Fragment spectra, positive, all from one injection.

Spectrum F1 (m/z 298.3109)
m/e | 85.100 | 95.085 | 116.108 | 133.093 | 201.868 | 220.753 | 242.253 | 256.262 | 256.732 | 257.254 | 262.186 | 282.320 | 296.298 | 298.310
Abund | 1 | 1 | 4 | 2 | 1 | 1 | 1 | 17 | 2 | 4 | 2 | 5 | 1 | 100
ion | - | C7H11+ | C6H14NO+ | - | - | - | - | C16H34NO+ (C3H6 lost) | - | - | - | - | - | precursor
What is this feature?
Likely formula C19H39NO ([M+H]+, ion C19H40NO+). A better scan would help confirm this. tR 7.9 min.
Chance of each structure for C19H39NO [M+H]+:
Hexadecanoic acid propylamide, CCCCCCCCCCCCCCCC(=O)NCCC (0.37)
not listed (0.63)

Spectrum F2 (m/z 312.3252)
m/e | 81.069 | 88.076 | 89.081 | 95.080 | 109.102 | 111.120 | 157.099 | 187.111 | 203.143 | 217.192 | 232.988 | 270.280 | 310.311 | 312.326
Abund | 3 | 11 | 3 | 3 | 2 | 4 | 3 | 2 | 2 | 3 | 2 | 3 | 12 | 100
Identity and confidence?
The ion is C20H42NO+. A better scan would help confirm this. tR 8.1 min.

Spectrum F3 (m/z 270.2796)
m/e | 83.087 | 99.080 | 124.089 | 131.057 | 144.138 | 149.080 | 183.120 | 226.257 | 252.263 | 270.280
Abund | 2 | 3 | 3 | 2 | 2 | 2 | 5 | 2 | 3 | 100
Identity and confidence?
Tentative composition C17H36NO+. tR 8.1 min.

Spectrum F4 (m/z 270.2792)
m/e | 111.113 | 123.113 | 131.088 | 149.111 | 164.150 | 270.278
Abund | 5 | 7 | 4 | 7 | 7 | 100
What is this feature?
Tentative composition C17H36NO+. tR 8.0 min.

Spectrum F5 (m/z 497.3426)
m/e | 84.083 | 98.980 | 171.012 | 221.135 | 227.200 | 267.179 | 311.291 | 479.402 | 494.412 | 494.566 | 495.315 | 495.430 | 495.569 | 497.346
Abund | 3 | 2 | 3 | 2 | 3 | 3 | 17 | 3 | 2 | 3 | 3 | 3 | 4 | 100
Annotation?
Tentative composition C26H50NaO7+. Another ion of the same compound would help confirm this. tR 8.0 min.

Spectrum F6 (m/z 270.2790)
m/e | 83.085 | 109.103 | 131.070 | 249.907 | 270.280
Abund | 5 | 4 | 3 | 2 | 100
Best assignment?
The ion is C17H36NO+. tR 8.0 min.

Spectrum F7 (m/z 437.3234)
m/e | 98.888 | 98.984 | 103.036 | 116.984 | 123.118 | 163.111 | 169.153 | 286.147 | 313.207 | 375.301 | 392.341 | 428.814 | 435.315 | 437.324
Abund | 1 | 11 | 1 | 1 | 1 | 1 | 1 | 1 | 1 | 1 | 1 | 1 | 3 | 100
ion | - | - | - | - | - | C11H15O+ | - | - | - | - | - | - | - | precursor
Identity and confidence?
Tentative composition C24H46NaO5+. Another ion of the same compound would help confirm this. tR 7.7 min.

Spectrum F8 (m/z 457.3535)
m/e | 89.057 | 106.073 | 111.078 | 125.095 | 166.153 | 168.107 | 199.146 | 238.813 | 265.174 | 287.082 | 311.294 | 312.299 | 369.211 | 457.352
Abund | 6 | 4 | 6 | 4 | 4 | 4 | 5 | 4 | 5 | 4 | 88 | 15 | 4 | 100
ion | - | - | - | C8H13O+ | - | - | - | - | - | - | C20H39O2+ | - | - | precursor
Which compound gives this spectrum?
Tentative composition C26H49O6+. A better scan would help confirm this. tR 8.1 min.

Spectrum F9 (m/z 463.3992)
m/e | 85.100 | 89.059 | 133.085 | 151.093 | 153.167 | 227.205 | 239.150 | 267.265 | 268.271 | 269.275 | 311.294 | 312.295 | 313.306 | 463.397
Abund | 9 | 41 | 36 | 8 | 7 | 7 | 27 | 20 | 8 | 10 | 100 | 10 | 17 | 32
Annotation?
The ion is C26H55O6+. A better scan would help confirm this. Some main peaks are unassigned, so the spectrum may be mixed. tR 7.9 min.

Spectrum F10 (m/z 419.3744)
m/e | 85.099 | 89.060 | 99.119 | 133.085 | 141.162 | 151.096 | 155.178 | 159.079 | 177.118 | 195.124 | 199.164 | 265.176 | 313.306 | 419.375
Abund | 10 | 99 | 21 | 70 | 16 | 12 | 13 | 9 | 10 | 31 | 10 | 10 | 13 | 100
ion | - | - | - | - | - | C6H15O4+ | C11H23+ | - | - | - | - | - | - | precursor
Identity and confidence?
Tentative composition C24H51O5+. tR 7.9 min.
Chance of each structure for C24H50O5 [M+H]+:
2-[2-[2-(2-hexadecoxyethoxy)ethoxy]ethoxy]ethanol, CCCCCCCCCCCCCCCCOCCOCCOCCOCCO (0.38)
not listed (0.62)

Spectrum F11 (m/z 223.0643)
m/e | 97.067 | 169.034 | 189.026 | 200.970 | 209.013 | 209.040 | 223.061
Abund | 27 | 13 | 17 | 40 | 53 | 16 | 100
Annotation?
Reads as siloxane background ion. A better scan would help confirm this. tR 8.1 min.

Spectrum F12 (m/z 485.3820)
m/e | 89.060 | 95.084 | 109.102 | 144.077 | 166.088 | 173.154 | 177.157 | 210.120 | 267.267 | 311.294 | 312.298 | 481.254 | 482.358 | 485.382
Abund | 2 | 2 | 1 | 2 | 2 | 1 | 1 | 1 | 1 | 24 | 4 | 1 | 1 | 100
ion | - | C7H11+ | - | - | - | C10H21O2+ | - | - | - | C20H39O2+ | - | - | - | precursor
Which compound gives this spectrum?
Tentative composition C28H53O6+. A better scan would help confirm this. tR 7.9 min.
Chance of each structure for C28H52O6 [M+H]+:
C=C(C)C(=O)OCCOCCOCCOC(=O)CCCCCCCCCCCCCCCCC (0.15)
not listed (0.85)

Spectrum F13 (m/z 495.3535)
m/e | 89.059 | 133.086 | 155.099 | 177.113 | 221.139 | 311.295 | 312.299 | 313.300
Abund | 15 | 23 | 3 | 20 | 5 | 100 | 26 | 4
ion | - | - | - | - | - | C20H39O2+ | - | -
Identity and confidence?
Tentative composition C24H52N2O6P+. A better scan would help confirm this. tR 7.9 min.

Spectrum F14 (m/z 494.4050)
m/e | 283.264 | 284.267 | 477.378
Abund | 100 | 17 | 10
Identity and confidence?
The ion is C26H56NO7+. Some main peaks are unassigned, so the spectrum may be mixed. tR 7.6 min.

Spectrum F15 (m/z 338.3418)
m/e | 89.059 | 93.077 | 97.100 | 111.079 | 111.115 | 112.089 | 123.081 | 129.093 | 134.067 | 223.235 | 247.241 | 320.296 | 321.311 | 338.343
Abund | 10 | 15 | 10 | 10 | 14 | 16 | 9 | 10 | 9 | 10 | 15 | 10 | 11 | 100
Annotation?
Tentative composition C22H44NO+. tR 7.7 min.

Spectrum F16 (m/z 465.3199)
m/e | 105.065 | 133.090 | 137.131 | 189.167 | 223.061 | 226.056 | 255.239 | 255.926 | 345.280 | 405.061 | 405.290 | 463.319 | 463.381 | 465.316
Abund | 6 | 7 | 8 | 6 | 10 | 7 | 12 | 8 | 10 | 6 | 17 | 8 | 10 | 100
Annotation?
Low-mass fragments fit 105.065 C3H9N2O2+. tR 7.7 min.

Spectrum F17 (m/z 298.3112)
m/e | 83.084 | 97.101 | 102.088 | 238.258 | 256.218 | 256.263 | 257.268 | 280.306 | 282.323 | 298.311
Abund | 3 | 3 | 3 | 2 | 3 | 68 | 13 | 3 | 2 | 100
ion | - | C7H13+ | - | - | - | C16H34NO+ (C3H6 lost) | - | - | - | precursor
Which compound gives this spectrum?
Likely formula C19H39NO ([M+H]+, ion C19H40NO+). Class: Fatty Acyls. A better scan would help confirm this. tR 7.9 min.
Chance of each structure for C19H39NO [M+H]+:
Hexadecanoic acid propylamide, CCCCCCCCCCCCCCCC(=O)NCCC (0.20)
N,N-dimethylheptadecanamide, CCCCCCCCCCCCCCCCC(=O)N(C)C (0.10)
not listed (0.70)

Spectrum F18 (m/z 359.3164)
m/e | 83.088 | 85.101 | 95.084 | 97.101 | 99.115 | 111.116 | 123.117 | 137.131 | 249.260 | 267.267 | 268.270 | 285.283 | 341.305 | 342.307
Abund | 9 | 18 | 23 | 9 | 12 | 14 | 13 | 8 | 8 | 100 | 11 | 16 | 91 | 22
ion | - | C6H13+ | - | C7H13+ | - | C8H15+ | C9H15+ | - | - | C18H35O+ (C3H8O3 lost) | - | - | C21H41O3+ (H2O lost) | -
What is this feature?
A weak lead: MG 18:0, C21H42O4, [M+H]+. A better scan would help confirm this. tR 7.8 min.

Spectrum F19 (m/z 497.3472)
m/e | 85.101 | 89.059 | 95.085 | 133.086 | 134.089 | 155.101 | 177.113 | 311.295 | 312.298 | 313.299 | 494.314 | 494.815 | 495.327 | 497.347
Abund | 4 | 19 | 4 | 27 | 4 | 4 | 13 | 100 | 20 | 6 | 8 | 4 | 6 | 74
ion | - | - | - | - | - | - | - | C20H39O2+ | - | - | - | - | - | precursor
Best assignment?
Tentative composition C26H50NaO7+. tR 7.9 min.

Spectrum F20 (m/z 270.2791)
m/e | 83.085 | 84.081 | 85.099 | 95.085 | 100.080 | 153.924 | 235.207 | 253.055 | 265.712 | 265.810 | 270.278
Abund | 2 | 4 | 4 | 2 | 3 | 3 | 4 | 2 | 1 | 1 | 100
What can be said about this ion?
Tentative composition C17H36NO+. tR 8.1 min.

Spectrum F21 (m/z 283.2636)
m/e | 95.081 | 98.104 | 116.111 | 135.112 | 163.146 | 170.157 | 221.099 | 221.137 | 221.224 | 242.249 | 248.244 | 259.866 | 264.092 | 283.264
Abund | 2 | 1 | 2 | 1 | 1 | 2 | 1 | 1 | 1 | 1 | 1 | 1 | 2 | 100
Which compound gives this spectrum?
The ion is C18H35O2+. A better scan would help confirm this. tR 7.5 min.

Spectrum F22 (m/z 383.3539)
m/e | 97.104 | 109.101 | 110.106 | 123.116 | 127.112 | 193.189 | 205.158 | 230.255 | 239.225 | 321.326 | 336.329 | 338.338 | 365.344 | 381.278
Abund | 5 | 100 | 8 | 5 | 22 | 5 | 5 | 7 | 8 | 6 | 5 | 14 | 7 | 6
ion | - | C8H13+ | - | C9H15+ | C8H15O+ | - | C14H21O+ | - | - | - | - | - | - | -
What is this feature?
Tentative composition C24H47O3+. tR 7.8 min.

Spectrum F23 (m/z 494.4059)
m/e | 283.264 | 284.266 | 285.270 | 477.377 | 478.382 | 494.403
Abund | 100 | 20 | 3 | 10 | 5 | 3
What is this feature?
The ion is C26H56NO7+. Some main peaks are unassigned, so the spectrum may be mixed. tR 7.6 min.

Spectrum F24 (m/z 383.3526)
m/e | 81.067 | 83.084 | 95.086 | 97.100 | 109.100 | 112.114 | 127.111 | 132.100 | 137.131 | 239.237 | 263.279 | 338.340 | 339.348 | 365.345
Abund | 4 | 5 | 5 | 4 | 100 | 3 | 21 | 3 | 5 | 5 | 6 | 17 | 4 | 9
ion | - | - | - | - | C8H13+ | - | C8H15O+ | - | - | C16H31O+ | - | - | - | -
Which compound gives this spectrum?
Likely formula C24H46O3 ([M+H]+, ion C24H47O3+). A better scan would help confirm this. tR 7.8 min.

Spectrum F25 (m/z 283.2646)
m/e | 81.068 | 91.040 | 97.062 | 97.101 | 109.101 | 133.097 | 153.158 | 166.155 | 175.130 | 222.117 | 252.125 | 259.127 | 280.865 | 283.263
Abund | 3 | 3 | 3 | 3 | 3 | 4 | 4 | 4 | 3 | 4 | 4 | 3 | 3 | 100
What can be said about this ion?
Tentative composition C18H35O2+. A better scan would help confirm this. tR 8.0 min.

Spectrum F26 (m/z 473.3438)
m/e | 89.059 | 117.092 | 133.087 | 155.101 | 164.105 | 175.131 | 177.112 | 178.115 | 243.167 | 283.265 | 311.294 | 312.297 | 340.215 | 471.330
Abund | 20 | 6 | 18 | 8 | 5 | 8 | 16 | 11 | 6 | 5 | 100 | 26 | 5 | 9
ion | - | - | - | - | - | - | - | - | - | - | C20H39O2+ | - | - | -
Identity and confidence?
Tentative composition C26H49O7+. A better scan would help confirm this. tR 7.9 min.
Chance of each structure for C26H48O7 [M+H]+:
2,2-dicyclohexyl-1,4,7,10,13,16,19-heptaoxacyclohenicosane, C1CCC(C2(C3CCCCC3)COCCOCCOCCOCCOCCOCCO2)CC1 (0.20)
not listed (0.80)

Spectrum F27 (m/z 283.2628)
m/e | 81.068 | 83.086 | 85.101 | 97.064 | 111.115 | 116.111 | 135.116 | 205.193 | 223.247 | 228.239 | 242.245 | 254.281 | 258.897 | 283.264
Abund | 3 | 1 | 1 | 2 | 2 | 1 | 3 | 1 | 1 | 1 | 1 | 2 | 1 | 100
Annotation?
Likely formula C18H34O2 ([M+H]+, ion C18H35O2+). tR 7.5 min.

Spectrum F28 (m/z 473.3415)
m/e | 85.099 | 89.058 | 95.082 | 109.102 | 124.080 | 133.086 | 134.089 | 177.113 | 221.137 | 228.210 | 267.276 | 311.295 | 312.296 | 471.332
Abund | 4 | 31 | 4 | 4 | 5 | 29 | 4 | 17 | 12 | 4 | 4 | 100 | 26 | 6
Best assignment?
Tentative composition C31H46NaO2+. A better scan would help confirm this. tR 7.9 min.

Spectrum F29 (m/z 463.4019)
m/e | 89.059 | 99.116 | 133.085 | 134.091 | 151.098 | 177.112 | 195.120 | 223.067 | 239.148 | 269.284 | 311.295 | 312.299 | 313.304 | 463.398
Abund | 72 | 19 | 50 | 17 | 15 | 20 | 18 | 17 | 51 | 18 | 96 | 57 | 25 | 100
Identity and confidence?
Likely formula C26H54O6 ([M+H]+, ion C26H55O6+). tR 7.9 min.

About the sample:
Organism: Homo sapiens
Instrument: maXis impact HD
Extract: 90% ethanol-water
Material: stool (fecal swab)
Method: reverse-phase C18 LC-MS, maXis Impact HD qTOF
Dataset: American Gut Phase 1 - Metabolomics
Accession: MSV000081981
